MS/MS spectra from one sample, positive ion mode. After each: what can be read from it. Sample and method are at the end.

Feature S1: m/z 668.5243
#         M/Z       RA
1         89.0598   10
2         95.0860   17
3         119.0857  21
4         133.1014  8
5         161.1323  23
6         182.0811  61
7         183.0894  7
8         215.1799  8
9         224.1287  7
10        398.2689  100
Best ion formula, uncertain: C42H70NO5+. RT 8.5 min.
Peak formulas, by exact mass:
- 398.2689 C25H36NO3+
- 224.1287 C12H18NO3+
- 215.1799 C16H23+
- 182.0811 C9H12NO3+
- 161.1323 C12H17+
- 133.1014 C10H13+
- 119.0857 C9H11+
- 95.0860 C7H11+

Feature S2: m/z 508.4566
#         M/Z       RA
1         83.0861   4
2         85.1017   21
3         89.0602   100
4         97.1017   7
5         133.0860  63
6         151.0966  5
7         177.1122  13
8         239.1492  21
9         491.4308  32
[M+NH4]+ of C28H58O6; a weak lead is 2-[2-[2-[2-(2-octadecoxyethoxy)ethoxy]ethoxy]ethoxy]ethanol, CCCCCCCCCCCCCCCCCCOCCOCCOCCOCCOCCO or something close to it. Likely class: Organooxygen compounds. RT 8.5 min.
Peak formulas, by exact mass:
- 491.4308 C28H59O6+
- 239.1492 C10H23O6+
- 151.0966 C6H15O4+
- 97.1017 C7H13+
- 85.1017 C6H13+
- 83.0861 C6H11+
Chance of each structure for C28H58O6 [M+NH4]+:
- 2-[2-[2-[2-(2-octadecoxyethoxy)ethoxy]ethoxy]ethoxy]ethanol, CCCCCCCCCCCCCCCCCCOCCOCCOCCOCCOCCO (0.60)
- not listed (0.40)

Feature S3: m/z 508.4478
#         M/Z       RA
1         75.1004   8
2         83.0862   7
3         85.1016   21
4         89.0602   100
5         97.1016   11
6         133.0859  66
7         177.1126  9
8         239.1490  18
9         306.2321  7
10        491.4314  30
Low-mass fragments fit 133.0859 C6H13O3+, 97.1016 C7H13+, 89.0602 C4H9O2+, 85.1016 C6H13+, 83.0862 C6H11+. Possible markers: 133.0859 (polyethylene glycol unit), 89.0602 (polyethylene glycol unit). Formula: undetermined. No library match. RT 8.5 min.

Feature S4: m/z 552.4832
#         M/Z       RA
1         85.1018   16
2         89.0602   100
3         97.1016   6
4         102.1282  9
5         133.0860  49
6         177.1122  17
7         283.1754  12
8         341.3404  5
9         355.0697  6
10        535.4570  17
[M+NH4]+ of C30H62O7; a weak lead is CCCCCCCCCCCCCCCCCCOCCOCCOCCOCCOCCOCCO or something close to it. Likely class: Organooxygen compounds. RT 8.4 min.
Peak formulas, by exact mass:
- 535.4570 C30H63O7+
- 283.1754 C12H27O7+
- 97.1016 C7H13+
- 85.1018 C6H13+
Chance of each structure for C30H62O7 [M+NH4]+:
- CCCCCCCCCCCCCCCCCCOCCOCCOCCOCCOCCOCCO (0.63)
- not listed (0.37)

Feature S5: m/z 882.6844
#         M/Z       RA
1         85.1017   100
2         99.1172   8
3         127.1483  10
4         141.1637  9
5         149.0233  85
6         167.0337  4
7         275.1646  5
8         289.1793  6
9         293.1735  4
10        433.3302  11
Best ion formula, uncertain: C54H92NO8+. Another ion of the same compound would help confirm this. RT 8.6 min.
Peak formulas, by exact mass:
- 433.3302 C27H45O4+
- 289.1793 C18H25O3+
- 275.1646 C17H23O3+
- 167.0337 C8H7O4+
- 149.0233 C8H5O3+
- 141.1637 C10H21+
- 127.1483 C9H19+
- 99.1172 C7H15+
- 85.1017 C6H13+

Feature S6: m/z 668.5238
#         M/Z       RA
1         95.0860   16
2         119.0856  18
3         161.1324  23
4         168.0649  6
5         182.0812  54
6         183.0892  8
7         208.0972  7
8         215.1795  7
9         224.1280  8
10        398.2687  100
Best ion formula, uncertain: C42H70NO5+. RT 8.6 min.
Peak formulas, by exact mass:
- 398.2687 C25H36NO3+
- 224.1280 C12H18NO3+
- 215.1795 C16H23+
- 208.0972 C11H14NO3+
- 182.0812 C9H12NO3+
- 168.0649 C8H10NO3+
- 161.1324 C12H17+
- 119.0856 C9H11+
- 95.0860 C7H11+

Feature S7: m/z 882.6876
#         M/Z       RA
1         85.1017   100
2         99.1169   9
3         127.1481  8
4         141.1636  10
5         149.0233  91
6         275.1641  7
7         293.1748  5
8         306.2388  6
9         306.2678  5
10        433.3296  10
Low-mass fragments fit 141.1636 C10H21+, 127.1481 C9H19+, 99.1169 C7H15+, 85.1017 C6H13+. Formula: undetermined. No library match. RT 8.7 min.

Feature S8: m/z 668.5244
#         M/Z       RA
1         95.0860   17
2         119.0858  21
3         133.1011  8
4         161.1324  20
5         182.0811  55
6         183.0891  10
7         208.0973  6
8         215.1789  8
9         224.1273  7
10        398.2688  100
Best ion formula, uncertain: C42H70NO5+. RT 8.7 min.
Peak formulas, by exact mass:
- 398.2688 C25H36NO3+
- 224.1273 C12H18NO3+
- 215.1789 C16H23+
- 208.0973 C11H14NO3+
- 182.0811 C9H12NO3+
- 161.1324 C12H17+
- 133.1011 C10H13+
- 119.0858 C9H11+
- 95.0860 C7H11+

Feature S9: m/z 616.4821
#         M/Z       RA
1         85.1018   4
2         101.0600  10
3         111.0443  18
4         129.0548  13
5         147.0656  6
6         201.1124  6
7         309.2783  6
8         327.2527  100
Low-mass fragments fit 147.0656 C6H11O4+, 129.0548 C6H9O3+, 111.0443 C6H7O2+, 101.0600 C5H9O2+. Formula: undetermined. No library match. RT 8.5 min.

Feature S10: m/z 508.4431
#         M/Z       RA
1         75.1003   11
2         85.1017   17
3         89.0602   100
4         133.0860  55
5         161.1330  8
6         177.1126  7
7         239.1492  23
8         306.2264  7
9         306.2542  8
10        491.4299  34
Low-mass fragments fit 161.1330 C12H17+, 133.0860 C6H13O3+, 89.0602 C4H9O2+, 85.1017 C6H13+. Possible markers: 133.0860 (polyethylene glycol unit), 89.0602 (polyethylene glycol unit). Formula: undetermined. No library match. RT 8.5 min.

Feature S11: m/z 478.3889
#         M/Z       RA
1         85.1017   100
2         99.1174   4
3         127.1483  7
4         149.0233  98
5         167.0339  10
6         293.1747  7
C29H52NO4+; most likely C29H48O4 as [M+NH4]+. No structure assigned. Likely class: Benzene and substituted derivatives. RT 8.4 min.
Peak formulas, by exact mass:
- 293.1747 C17H25O4+
- 167.0339 C8H7O4+
- 149.0233 C8H5O3+
- 127.1483 C9H19+
- 99.1174 C7H15+
- 85.1017 C6H13+

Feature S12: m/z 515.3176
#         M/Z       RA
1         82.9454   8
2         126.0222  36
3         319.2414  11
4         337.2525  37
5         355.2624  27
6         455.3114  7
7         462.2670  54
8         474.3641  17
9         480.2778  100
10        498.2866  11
Best ion formula, uncertain: C23H43N6O7+. This spectrum alone may not be enough to confirm it. RT 8.6 min.

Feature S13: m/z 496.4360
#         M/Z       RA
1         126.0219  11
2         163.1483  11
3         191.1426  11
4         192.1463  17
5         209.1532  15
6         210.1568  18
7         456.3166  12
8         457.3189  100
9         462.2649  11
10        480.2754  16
Composition C30H58NO4+; not identified further. This scan alone may not settle the call. Some main peaks are unassigned, so the spectrum may be mixed. RT 8.6 min.

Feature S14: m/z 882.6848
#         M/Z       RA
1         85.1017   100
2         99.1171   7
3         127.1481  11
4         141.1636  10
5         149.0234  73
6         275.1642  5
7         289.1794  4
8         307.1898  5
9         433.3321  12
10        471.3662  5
C54H92NO8+; most likely C27H44O4 as [2M+NH4]+. No structure assigned. Another ion of the same compound would help confirm this. RT 8.5 min.
Peak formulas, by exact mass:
- 433.3321 C27H45O4+
- 307.1898 C18H27O4+
- 289.1794 C18H25O3+
- 275.1642 C17H23O3+
- 149.0234 C8H5O3+
- 141.1636 C10H21+
- 127.1481 C9H19+
- 99.1171 C7H15+
- 85.1017 C6H13+

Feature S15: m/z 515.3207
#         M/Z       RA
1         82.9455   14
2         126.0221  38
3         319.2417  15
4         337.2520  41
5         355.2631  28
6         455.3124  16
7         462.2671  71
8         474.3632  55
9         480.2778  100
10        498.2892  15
Best ion formula, uncertain: C23H43N6O7+. This spectrum alone may not be enough to confirm it. RT 8.5 min.

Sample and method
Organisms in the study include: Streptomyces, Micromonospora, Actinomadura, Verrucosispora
Instrument: Q Exactive
Medium: medium A1
Extract: ethyl acetate
Method: Q Exactive, C18, positive mode
Strain: PTE-036
Material: bacterial culture crude extract
Time: 7 days
Title: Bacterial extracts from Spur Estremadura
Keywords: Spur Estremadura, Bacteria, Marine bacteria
